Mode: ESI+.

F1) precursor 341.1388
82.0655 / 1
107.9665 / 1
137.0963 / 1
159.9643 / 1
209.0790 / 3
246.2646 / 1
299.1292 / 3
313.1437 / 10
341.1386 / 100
Composition C20H21O5+; not identified further. A better scan would help confirm this. Estimated probability 0.96. Elutes at 5.4 min.
Peak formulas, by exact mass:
- 341.1386 C20H21O5+ precursor
- 313.1437 C19H21O4+ (CO lost)
- 299.1292 C18H19O4+ (C2H2O lost)
- 137.0963 C9H13O+

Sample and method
Organism or sample type: Homo sapiens
Acquired on: Q Exactive
Treatment: peroxymonosulfate bleaching
Material: tooth crown (enamel and dentin)
Method: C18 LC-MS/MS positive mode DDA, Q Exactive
Title: phase 3 300 human teeth samples
